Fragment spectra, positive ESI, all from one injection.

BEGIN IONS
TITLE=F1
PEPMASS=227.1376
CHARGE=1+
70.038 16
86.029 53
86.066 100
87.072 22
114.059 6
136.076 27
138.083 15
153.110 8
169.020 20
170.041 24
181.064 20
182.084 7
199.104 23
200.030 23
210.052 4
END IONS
Best ion formula, uncertain: C11H19N2O3+. This scan alone may not settle the call. tR 1.0 min.

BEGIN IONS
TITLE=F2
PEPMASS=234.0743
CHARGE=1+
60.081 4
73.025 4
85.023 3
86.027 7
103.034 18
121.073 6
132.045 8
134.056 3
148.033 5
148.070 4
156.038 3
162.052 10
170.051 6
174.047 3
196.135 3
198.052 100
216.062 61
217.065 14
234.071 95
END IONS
Candidate ion formulas, none certain: C5H17NO7P+ 0.18; C10H11F3NO2+ 0.11. tR 1.2 min.

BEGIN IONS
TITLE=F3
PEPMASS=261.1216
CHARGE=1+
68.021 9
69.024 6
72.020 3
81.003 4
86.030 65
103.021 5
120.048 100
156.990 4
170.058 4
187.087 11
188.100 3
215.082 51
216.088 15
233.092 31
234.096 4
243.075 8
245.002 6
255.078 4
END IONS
The ion is C14H17N2O3+. tR 1.0 min.

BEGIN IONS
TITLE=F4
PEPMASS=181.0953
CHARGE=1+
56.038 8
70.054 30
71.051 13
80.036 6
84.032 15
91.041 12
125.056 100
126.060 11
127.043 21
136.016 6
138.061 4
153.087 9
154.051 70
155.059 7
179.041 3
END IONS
The ion is C9H13N2O2+. This scan alone may not settle the call. Much of the strong signal is not assigned to this ion. tR 1.1 min.

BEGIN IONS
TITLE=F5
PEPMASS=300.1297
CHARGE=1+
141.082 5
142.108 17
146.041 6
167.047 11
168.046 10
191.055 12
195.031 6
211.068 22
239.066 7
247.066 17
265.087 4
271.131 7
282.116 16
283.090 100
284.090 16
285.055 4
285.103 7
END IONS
No annotation. tR 1.1 min.

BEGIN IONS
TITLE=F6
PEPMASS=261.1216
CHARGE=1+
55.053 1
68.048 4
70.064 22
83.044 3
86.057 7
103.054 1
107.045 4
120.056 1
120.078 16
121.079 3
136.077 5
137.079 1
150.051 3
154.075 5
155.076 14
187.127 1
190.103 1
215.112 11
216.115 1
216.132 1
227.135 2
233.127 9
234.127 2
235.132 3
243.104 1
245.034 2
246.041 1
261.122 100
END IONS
The ion is C14H17N2O3+. This scan alone may not settle the call. tR 1.0 min.

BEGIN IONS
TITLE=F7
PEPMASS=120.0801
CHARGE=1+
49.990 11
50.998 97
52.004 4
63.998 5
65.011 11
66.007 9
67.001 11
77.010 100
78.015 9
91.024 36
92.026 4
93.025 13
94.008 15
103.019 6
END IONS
Best ion formula, uncertain: C8H10N+. This scan alone may not settle the call. Much of the strong signal is not assigned to this ion. tR 1.0 min.

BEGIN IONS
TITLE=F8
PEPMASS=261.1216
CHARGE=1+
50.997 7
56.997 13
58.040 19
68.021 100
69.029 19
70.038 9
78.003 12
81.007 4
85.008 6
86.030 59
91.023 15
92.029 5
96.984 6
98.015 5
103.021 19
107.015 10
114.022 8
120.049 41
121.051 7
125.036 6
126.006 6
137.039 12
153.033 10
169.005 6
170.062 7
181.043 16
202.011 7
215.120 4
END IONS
The ion is C14H17N2O3+. This scan alone may not settle the call. Much of the strong signal is not assigned to this ion. tR 1.0 min.

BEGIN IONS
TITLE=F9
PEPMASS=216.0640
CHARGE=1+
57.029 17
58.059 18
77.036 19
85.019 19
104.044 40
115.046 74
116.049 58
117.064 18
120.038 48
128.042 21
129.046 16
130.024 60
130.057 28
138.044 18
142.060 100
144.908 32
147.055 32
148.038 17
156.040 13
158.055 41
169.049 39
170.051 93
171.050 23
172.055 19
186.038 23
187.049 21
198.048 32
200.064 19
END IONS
The ion is C12H10NO3+. This scan alone may not settle the call. Much of the strong signal is not assigned to this ion. tR 1.2 min.

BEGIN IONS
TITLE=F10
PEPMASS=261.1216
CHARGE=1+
58.054 25
68.037 73
69.044 25 C3H5N2+
70.051 4
71.023 5 C2H3N2O+
72.028 8
77.026 6
81.040 4
85.025 5
86.047 100
91.039 11 C3H7O3+
92.034 7 C2H6NO3+
93.057 9
95.062 5
98.032 8
102.034 3
103.040 21
113.023 4 C5H5O3+
114.022 5
114.038 6
120.066 78 C4H10NO3+
121.069 20
126.031 5
127.039 8 C6H7O3+
153.048 5
169.054 4
170.052 15
170.078 4
END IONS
Best ion formula, uncertain: C14H17N2O3+. This scan alone may not settle the call. Estimated probability 0.80. tR 1.1 min.
Structure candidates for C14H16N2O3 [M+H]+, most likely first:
O=C1NC(Cc2ccccc2)C(=O)N2CCC(O)C12: 0.10
cyclo(Phe-4-Hyp), O=C1C(Cc2ccccc2)N=C(O)C2CC(O)CN12: 0.04
cyclo(-L-Phe-D-6-Hyp), O=C1C(Cc2ccccc2)N=C(O)C2(O)CCCN12: 0.03
something else: 0.83

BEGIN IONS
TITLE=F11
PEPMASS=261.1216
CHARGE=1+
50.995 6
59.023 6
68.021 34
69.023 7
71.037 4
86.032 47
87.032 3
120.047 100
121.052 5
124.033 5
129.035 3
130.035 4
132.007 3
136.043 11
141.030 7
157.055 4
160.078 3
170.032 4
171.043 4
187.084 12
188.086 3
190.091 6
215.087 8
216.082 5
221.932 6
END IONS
The ion is C14H17N2O3+. This scan alone may not settle the call. Much of the strong signal is not assigned to this ion. tR 1.0 min.

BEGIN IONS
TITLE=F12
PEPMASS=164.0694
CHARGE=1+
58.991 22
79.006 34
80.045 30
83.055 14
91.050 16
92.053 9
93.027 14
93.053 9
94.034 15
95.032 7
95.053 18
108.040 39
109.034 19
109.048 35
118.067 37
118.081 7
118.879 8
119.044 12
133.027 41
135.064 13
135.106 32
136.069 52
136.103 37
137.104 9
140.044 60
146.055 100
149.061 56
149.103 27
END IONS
Precursor loses CH5N to 133.027. tR 1.1 min.

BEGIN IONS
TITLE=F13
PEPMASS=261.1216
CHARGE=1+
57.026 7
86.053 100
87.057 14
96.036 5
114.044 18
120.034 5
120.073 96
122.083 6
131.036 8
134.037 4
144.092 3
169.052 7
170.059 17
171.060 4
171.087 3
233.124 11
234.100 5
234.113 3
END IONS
The ion is C14H17N2O3+. This scan alone may not settle the call. Much of the strong signal is not assigned to this ion. tR 1.1 min.

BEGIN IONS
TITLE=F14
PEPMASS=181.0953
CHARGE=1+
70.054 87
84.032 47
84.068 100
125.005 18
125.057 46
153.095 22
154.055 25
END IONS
The ion is C9H13N2O2+. This scan alone may not settle the call. tR 1.1 min.

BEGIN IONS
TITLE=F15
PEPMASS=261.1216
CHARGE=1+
68.050 34 C4H6N+
69.054 6
70.063 100
82.066 6 C5H8N+
86.059 22 C4H8NO+
91.052 6
98.056 13
107.047 46 C7H7O+
113.069 8 C5H9N2O+
115.049 5 C4H7N2O2+
120.079 70 C8H10N+
121.081 8
136.075 80 C8H10NO+
138.056 5 C7H8NO2+
148.094 8
152.052 6
154.071 21
155.078 22
170.097 10 C12H12N+ loss of C2H5NO3
175.078 6
187.118 27
193.064 5
206.110 9
206.129 5
215.111 9
227.132 9
248.014 5
261.119 13
END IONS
The ion is C14H17N2O3+. Likely class: Carboxylic acids and derivatives. Estimated probability 0.99. tR 1.0 min.

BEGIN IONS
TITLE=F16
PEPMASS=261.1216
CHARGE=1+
58.061 7
68.048 100 C4H6N+
70.064 71 C4H8N+
77.038 10 C6H5+
81.067 10
86.057 43
91.052 16
92.054 4
93.071 5 C7H9+
96.042 6
98.062 7
103.051 26 C3H7N2O2+
107.049 80 C7H7O+
108.051 5
109.097 9
113.068 12
119.048 14 C8H7O+
120.042 5
120.078 51
132.077 5
143.085 9 C11H11+
147.041 6
153.059 7
158.067 4
170.064 14
179.087 4
182.079 6 C9H12NO3+ loss of C5H5N
204.104 9
END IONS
[M+H]+ of C14H16N2O3; a weak lead is cyclo(tyrosyl-prolyl), O=C1NC(Cc2ccc(O)cc2)C(=O)N2CCCC12 or something close to it. This scan alone may not settle the call. Estimated probability 0.54. tR 1.0 min.
Structure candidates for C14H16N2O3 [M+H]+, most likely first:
cyclo(tyrosyl-prolyl), O=C1NC(Cc2ccc(O)cc2)C(=O)N2CCCC12: 0.54
something else: 0.46

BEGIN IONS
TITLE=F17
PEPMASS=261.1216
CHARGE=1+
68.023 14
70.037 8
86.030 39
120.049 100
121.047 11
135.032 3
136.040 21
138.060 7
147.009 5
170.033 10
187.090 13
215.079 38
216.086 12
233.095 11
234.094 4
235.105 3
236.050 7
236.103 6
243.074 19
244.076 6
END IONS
The ion is C14H17N2O3+. tR 1.0 min.

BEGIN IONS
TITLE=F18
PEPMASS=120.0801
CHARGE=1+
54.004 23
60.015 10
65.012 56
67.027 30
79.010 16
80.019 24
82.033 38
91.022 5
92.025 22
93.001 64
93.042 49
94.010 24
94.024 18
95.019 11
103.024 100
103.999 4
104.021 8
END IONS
Best ion formula, uncertain: C8H10N+. This scan alone may not settle the call. tR 1.0 min.

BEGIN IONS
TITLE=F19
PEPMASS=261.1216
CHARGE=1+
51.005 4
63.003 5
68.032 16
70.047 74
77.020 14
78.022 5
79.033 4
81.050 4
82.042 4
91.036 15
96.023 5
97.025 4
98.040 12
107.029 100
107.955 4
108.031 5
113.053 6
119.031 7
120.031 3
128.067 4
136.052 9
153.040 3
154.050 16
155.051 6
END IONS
The ion is C14H17N2O3+. This scan alone may not settle the call. Much of the strong signal is not assigned to this ion. tR 1.0 min.

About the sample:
Species: Antarctic bacteria
MS platform: Agilent QTOF
Treatment: untreated control
Medium: YEME
Title: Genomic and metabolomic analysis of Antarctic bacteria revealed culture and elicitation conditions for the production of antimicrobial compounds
